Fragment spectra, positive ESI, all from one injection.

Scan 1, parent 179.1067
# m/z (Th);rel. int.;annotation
91.054;9;C7H7+ loss of C4H8O2
95.050;8;C6H7O+ loss of C5H8O
119.050;9;
123.043;6;C7H7O2+ loss of C4H8
131.049;7;C9H7O+ loss of C2H8O
133.063;8;
135.091;15;
138.067;84;C8H10O2+•
139.079;8;
146.180;8;
147.044;19;
148.092;9;
149.062;16;
150.102;10;
151.076;30;C9H11O2+ loss of C2H4
152.076;6;
162.071;9;
163.084;14;
164.083;100;C10H12O2+•
164.108;11;
165.088;13;
179.107;68;C11H15O2+ (precursor)
-> Likely formula C11H14O2 ([M+H]+, ion C11H15O2+). This scan alone may not settle the call. RT = 5.0 min.
Structure candidates for C11H14O2 [M+H]+, most likely first: Methyl eugenol, C=CCc1ccc(OC)c(OC)c1 (0.35) | C=CCc1ccc(OC)cc1OC (0.07) | none of these (0.58)

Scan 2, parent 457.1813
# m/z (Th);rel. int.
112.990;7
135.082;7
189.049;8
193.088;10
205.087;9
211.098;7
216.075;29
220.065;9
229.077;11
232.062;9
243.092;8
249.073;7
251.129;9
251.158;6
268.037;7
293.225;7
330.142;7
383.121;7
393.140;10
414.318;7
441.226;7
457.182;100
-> Tentative composition C23H30NaO8+. This scan alone may not settle the call. RT = 4.9 min

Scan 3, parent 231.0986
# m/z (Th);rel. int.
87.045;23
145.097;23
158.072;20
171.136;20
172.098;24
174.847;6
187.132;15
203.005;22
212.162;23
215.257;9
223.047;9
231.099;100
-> Losses from the precursor: C3H2O3 to 145.097. Fragments with one fitting formula: 87.045 C4H7O2+. RT = 4.9 min

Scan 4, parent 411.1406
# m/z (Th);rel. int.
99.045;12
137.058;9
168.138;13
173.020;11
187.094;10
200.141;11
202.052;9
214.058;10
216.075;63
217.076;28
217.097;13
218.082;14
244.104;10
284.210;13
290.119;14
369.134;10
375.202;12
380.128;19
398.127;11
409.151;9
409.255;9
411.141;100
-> Tentative composition C21H24NaO7+. This scan alone may not settle the call. RT = 4.8 min

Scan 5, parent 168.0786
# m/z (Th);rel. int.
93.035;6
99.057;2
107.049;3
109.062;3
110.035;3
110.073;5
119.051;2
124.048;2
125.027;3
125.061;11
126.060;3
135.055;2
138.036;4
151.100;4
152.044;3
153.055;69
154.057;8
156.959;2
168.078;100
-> Fragments with one fitting formula: 153.055 C8H9O3+, 125.061 C7H9O2+. Candidate ion formulas, none certain: C5H15NO3P+, score 0.27. RT = 5.0 min

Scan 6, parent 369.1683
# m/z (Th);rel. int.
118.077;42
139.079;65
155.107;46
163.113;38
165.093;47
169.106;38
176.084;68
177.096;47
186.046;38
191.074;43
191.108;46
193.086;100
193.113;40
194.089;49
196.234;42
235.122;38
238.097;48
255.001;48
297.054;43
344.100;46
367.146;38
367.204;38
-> Tentative composition C22H25O5+. Another ion of the same compound would help confirm this. Some main peaks are unassigned, so the spectrum may be mixed. RT = 4.9 min

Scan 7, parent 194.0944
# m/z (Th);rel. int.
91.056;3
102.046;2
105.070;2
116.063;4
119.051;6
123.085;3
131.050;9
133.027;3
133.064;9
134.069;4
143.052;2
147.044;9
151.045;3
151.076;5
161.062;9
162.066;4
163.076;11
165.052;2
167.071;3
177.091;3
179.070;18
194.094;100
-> Reads as calcium adduct ion (CaC5H18N2O3+). RT = 5.0 min

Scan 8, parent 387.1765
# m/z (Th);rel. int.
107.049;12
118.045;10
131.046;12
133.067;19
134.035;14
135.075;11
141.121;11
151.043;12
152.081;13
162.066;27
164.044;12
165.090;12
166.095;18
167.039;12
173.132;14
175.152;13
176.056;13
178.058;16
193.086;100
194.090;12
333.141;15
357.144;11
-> Fragments with one fitting formula: 173.132 C13H17+, 152.081 C7H10N3O+. RT = 4.9 min

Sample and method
Organism or sample type: Homo sapiens
Acquired on: maXis
Preparation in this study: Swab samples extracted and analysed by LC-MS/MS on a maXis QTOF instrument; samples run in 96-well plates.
Sample metadata: material: skin of right hand
Project: Amazon skin and environmental samples
Tags: Amazon, skin, environment
